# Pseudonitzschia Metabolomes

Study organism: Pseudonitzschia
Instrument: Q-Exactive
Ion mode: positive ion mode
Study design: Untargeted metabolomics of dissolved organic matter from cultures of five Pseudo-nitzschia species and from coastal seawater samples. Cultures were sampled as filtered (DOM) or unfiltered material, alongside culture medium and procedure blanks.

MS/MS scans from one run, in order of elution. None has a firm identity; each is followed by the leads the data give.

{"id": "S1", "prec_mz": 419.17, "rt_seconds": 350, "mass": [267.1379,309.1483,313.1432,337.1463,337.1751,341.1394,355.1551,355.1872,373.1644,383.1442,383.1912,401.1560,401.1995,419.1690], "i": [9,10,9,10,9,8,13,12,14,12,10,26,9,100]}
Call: Not annotated.

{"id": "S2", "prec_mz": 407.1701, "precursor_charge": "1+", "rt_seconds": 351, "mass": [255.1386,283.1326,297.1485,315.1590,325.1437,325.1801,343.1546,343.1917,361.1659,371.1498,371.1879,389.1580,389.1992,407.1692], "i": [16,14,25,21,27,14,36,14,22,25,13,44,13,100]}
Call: Unknown.

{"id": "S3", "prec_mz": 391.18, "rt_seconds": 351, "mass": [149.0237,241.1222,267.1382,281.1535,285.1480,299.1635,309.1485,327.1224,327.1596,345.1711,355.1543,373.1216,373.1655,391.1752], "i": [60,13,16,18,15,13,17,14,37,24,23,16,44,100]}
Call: Unassigned.

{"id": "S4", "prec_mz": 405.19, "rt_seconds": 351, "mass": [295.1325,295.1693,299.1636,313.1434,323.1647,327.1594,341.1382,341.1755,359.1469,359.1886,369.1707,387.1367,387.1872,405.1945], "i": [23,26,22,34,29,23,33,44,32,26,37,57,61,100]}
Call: No annotation.

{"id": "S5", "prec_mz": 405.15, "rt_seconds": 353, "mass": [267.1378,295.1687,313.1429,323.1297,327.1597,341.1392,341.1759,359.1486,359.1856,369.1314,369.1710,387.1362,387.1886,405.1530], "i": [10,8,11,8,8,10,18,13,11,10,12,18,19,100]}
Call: Reads as metal adduct ion.

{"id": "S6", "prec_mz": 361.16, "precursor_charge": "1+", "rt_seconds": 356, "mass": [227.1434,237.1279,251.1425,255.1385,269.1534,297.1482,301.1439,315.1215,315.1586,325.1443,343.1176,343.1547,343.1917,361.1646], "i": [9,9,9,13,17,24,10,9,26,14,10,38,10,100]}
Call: Unassigned.

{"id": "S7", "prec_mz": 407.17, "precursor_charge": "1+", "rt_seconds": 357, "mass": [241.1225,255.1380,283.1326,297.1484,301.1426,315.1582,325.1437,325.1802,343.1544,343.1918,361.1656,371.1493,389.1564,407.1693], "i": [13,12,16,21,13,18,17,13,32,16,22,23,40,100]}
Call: Not annotated.

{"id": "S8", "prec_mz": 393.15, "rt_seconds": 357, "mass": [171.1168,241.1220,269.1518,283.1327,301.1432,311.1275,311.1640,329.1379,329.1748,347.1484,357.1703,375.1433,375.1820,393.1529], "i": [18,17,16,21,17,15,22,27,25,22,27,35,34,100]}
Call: Likely calcium adduct ion: CaC15H31NO6S+.

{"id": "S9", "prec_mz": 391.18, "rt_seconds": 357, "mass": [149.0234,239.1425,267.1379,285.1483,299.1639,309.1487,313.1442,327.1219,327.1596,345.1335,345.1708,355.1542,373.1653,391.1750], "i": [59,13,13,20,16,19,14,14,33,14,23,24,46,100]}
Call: Not annotated.

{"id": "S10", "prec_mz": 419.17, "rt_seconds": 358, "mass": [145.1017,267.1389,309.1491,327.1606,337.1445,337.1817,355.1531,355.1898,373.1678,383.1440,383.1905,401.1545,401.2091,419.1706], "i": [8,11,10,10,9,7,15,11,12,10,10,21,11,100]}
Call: By mass alone: 145.1017 C11H13+.

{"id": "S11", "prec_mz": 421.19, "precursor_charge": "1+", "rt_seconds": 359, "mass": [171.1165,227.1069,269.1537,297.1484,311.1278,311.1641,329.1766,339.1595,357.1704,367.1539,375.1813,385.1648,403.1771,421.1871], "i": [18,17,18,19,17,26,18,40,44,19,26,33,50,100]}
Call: By mass alone: 171.1165 C13H15+.

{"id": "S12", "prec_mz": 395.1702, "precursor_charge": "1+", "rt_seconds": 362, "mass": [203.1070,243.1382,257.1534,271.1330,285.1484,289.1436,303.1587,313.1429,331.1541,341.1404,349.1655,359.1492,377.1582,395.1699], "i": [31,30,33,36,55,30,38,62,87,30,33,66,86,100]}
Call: Unknown.

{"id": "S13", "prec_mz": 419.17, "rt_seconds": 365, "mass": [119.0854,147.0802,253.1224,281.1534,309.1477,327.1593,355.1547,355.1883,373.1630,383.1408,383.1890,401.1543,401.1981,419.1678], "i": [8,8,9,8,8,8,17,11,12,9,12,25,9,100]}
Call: By mass alone: 119.0854 C9H11+.

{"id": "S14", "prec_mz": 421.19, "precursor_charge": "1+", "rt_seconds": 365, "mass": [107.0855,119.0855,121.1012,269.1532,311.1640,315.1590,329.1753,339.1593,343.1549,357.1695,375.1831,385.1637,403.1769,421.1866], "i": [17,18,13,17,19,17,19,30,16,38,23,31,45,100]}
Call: By mass alone: 121.1012 C9H13+, 119.0855 C9H11+, 107.0855 C8H11+.

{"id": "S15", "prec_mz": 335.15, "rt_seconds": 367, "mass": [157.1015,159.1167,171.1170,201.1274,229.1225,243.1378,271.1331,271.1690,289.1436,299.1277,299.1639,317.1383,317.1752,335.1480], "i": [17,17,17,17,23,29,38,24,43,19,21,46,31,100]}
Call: By mass alone: 171.1170 C13H15+, 159.1167 C12H15+, 157.1015 C12H13+.
